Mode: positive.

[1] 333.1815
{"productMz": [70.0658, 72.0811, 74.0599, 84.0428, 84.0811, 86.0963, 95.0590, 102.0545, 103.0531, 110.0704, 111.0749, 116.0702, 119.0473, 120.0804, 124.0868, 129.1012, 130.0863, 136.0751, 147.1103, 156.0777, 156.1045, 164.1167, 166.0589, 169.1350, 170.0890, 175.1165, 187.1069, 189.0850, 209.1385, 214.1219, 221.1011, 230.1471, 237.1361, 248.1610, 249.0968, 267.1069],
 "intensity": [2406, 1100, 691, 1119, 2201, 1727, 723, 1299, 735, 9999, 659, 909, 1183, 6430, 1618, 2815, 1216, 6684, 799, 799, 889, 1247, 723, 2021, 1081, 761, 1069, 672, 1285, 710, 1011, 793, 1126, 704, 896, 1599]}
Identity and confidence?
Small ions: 164.1167 C9H14N3+, 136.0751 C8H10NO+, 130.0863 C6H12NO2+, 116.0702 C5H10NO2+, 110.0704 C5H8N3+, 103.0531 C8H7+, 102.0545 C4H8NO2+, 86.0963 C5H12N+, 84.0811 C5H10N+, 74.0599 C3H8NO+, 72.0811 C4H10N+. Commonly read as 136.0751 (tyrosine immonium), 110.0704 (histidine immonium), 86.0963 (leucine or isoleucine immonium), though other structures fit. No formula scored well. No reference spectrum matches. Retention 134 s.

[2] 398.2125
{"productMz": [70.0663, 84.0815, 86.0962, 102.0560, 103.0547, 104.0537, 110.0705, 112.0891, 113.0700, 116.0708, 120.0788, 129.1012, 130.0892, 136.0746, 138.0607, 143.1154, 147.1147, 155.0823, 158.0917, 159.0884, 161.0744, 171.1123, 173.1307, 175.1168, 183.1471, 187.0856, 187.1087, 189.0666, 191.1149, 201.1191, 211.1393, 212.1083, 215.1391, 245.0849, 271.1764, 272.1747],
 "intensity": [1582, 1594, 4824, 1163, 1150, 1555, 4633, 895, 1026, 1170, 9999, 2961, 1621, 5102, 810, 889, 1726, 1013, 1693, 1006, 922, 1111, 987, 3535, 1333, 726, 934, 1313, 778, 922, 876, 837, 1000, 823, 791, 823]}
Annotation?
Small ions: 173.1307 C13H17+, 116.0708 C5H10NO2+, 113.0700 C5H9N2O+, 110.0705 C5H8N3+, 86.0962 C5H12N+. Commonly read as 110.0705 (histidine immonium), 86.0962 (leucine or isoleucine immonium), though other structures fit. No formula scored well. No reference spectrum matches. Retention 192 s.

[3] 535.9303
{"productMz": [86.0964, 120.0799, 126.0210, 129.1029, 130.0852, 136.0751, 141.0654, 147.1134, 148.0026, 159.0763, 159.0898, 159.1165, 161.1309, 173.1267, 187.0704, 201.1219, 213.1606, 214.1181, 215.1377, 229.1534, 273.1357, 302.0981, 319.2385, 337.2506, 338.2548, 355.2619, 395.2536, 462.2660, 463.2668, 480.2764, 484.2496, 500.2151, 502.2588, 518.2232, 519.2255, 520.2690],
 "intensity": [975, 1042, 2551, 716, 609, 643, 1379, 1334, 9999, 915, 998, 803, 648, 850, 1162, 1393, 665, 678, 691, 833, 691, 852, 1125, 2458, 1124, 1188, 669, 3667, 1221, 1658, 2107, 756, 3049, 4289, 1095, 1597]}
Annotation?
Small ions: 161.1309 C12H17+, 159.1165 C12H15+, 141.0654 C6H9N2O2+, 136.0751 C8H10NO+, 86.0964 C5H12N+. No formula scored well. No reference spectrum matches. Retention 233 s.

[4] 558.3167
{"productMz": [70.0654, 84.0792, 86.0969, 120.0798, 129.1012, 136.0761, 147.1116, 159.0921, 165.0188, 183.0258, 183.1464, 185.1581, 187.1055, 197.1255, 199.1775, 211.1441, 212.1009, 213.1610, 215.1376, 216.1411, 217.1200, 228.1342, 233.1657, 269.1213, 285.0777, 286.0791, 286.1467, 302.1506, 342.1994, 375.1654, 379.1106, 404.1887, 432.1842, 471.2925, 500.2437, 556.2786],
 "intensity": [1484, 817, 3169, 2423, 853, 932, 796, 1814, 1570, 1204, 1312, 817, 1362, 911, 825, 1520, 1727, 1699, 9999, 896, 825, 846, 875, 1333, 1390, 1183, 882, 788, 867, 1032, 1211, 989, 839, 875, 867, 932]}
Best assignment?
Small ions: 86.0969 C5H12N+, 70.0654 C4H8N+. Commonly read as 86.0969 (leucine or isoleucine immonium), though other structures fit. No formula scored well. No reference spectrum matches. Retention 248 s.

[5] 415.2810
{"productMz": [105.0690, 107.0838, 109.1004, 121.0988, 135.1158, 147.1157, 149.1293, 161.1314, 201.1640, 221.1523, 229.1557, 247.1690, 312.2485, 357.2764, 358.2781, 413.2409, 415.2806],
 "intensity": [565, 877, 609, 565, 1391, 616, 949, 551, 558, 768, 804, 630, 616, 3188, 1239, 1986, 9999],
 "label": ["C8H9+", "", "C8H13+", "", "C10H15+", "", "", "C12H17+", "", "C14H21O2+", "C14H22NaO+", "C16H23O2+", "", "", "", "", "C24H40NaO4+ (precursor)"]}
What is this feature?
Ion C24H40NaO4+, likely [M+Na]+ of C24H40O4; structure open. Class: Steroids and steroid derivatives. Retention 360 s.
Ranked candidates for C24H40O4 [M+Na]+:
  Deoxycholic acid, CC(CCC(=O)O)C1CCC2C3CCC4CC(O)CCC4(C)C3CC(O)C12C 0.23
  11beta,12beta-Dihydroxy-5beta-cholan-24-oic Acid, CC(CCC(=O)O)C1CCC2C3CCC4CCCCC4(C)C3C(O)C(O)C12C 0.11
  1beta,3alpha-Dihydroxy-5beta-cholan-24-oic Acid, CC(CCC(=O)O)C1CCC2C3CCC4CC(O)CC(O)C4(C)C3CCC12C 0.10
  CC(CCC(=O)O)C1CCC2C3CCC4CC(O)CCC4(C)C3C(O)CC12C 0.08
  Isodeoxycholic acid, CC(CCC(=O)O)C1CCC2C3C(O)CC4CCCCC4(C)C3CC(O)C12C 0.06
  something else 0.42

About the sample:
Organism: Mus musculus
MS platform: impact
Sample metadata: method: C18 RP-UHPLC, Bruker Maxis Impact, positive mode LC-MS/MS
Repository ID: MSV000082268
